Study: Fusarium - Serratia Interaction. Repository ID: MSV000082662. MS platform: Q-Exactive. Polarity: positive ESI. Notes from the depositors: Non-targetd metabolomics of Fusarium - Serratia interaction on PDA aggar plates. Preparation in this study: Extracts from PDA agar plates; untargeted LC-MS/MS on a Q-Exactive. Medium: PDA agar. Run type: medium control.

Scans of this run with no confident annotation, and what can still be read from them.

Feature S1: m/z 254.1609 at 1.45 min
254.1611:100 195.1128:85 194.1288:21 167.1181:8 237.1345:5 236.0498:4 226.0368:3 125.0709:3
[M+H]+ of C11H19N5O2; a weak lead is Verpacamide A, NC(N)=NCCCC1NC(=O)C2CCCN2C1=O or something close to it. Likely class: Carboxylic acids and derivatives.
Peak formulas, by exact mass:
167.1181 C9H15N2O+ (C2H5N3O lost)
194.1288 C10H16N3O+ (CH4N2O lost)
195.1128 C10H15N2O2+ (CH5N3 lost)
237.1345 C11H17N4O2+ (NH3 lost)
254.1611 C11H20N5O2+ precursor
Ranked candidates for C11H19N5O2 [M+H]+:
Verpacamide A, NC(N)=NCCCC1NC(=O)C2CCCN2C1=O, p=60%
not listed, p=40%

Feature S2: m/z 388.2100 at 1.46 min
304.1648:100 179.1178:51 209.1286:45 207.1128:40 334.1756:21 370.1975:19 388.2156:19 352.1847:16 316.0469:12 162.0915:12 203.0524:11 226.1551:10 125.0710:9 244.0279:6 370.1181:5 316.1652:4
Mass differences fit H2O to 370.1975. Formula candidates: C17H30N3O7+ (score 0.10, explains 87%). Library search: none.

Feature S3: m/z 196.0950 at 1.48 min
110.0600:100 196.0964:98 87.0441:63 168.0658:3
Likely formula C10H13NO3 ([M+H]+, ion C10H14NO3+).
Peak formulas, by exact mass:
87.0441 C4H7O2+
110.0600 C6H8NO+ (C4H6O2 lost)
196.0964 C10H14NO3+ precursor

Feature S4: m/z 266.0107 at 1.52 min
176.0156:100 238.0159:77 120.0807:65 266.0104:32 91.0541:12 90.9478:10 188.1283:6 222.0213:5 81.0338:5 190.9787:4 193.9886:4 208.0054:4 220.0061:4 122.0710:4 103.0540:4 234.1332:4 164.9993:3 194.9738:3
Likely iron adduct ion: FeC10H12NO4+.

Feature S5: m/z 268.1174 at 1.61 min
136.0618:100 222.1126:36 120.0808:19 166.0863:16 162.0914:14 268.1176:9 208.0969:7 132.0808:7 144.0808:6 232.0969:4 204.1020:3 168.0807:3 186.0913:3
Likely formula C13H17NO5 ([M+H]+, ion C13H18NO5+).

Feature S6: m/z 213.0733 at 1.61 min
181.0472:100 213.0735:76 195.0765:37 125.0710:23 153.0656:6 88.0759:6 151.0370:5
Likely formula C8H14O5 ([M+Na]+, ion C8H14NaO5+). This scan alone may not settle the call.
Peak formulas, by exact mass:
151.0370 C6H8NaO3+ (C2H6O2 lost)
181.0472 C7H10NaO4+ (CH4O lost)
213.0735 C8H14NaO5+ precursor

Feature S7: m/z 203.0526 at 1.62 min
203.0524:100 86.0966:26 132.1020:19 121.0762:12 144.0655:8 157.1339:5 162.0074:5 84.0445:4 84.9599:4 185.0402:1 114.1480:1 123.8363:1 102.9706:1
Low-mass fragments fit 84.0445 C4H6NO+. Formula: undetermined. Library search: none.

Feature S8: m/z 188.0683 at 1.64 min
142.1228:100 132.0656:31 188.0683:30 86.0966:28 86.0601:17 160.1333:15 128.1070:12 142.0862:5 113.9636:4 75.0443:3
Low-mass fragments fit 132.0656 C5H10NO3+, 86.0601 C4H8NO+. Formula: undetermined. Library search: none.

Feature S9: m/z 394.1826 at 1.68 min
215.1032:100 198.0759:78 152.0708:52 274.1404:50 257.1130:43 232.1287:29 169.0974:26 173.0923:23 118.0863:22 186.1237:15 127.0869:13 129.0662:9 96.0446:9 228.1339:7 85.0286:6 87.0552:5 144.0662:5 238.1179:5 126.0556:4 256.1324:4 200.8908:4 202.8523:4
Tentative composition C15H28N3O9+.
Peak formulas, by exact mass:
85.0286 C4H5O2+
87.0552 C3H7N2O+
96.0446 C5H6NO+
118.0863 C5H12NO2+
126.0556 C6H8NO2+
127.0869 C6H11N2O+
129.0662 C5H9N2O2+
144.0662 C6H10NO3+
152.0708 C8H10NO2+
169.0974 C8H13N2O2+
173.0923 C7H13N2O3+
186.1237 C8H16N3O2+
198.0759 C9H12NO4+
215.1032 C9H15N2O4+
228.1339 C10H18N3O3+
232.1287 C9H18N3O4+
257.1130 C11H17N2O5+
274.1404 C11H20N3O5+

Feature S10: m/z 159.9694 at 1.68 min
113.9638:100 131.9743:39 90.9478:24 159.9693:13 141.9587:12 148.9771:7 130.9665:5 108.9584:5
Likely inorganic or metal-containing ion.

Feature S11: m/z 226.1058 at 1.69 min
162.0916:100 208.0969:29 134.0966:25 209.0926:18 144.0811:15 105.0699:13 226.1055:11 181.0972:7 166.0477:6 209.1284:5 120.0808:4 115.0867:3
Tentative composition C11H16NO4+. Another ion of the same compound would help confirm this.
Peak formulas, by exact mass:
105.0699 C8H9+
134.0966 C9H12N+ (C2H4O4 lost)
144.0811 C10H10N+ (CH6O4 lost)
162.0916 C10H12NO+ (CH2O2 + H2O lost)
208.0969 C11H14NO3+ (H2O lost)
226.1055 C11H16NO4+ precursor

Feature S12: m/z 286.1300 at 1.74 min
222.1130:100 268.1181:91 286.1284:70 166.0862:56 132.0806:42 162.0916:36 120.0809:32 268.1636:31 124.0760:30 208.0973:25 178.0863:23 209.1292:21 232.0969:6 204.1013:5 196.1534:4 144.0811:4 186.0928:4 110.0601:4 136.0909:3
Tentative composition C13H20NO6+.
Peak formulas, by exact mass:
120.0809 C8H10N+
124.0760 C7H10NO+
132.0806 C9H10N+
144.0811 C10H10N+
162.0916 C10H12NO+
166.0862 C9H12NO2+
178.0863 C10H12NO2+
204.1013 C12H14NO2+ (CH6O4 lost)
208.0973 C11H14NO3+ (C2H6O3 lost)
222.1130 C12H16NO3+ (CH2O2 + H2O lost)
232.0969 C13H14NO3+ (3 H2O lost)
268.1181 C13H18NO5+ (H2O lost)
286.1284 C13H20NO6+ precursor

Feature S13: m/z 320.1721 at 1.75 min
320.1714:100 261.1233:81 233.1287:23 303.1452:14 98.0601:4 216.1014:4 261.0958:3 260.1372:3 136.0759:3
[M+H]+ of C15H21N5O3; a weak lead is N=C(N)NCCCC1NC(=O)C(Cc2ccc(O)cc2)NC1=O or something close to it.
Peak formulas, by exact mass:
98.0601 C5H8NO+
216.1014 C13H14NO2+
233.1287 C13H17N2O2+ (C2H5N3O lost)
261.1233 C14H17N2O3+ (CH5N3 lost)
303.1452 C15H19N4O3+ (NH3 lost)
320.1714 C15H22N5O3+ precursor
Ranked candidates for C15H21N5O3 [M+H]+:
N=C(N)NCCCC1NC(=O)C(Cc2ccc(O)cc2)NC1=O, p=66%
not listed, p=34%

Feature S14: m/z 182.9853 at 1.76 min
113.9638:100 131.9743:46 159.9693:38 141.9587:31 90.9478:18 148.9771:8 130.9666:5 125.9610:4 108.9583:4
Likely inorganic or metal-containing ion.

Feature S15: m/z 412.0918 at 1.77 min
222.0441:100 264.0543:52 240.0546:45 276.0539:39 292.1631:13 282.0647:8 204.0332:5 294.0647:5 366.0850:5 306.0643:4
Formula candidates: C14H22NO11S+ (score 0.39, explains 93%); C21H15N3NaO5+ (score 0.33, explains 90%). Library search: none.
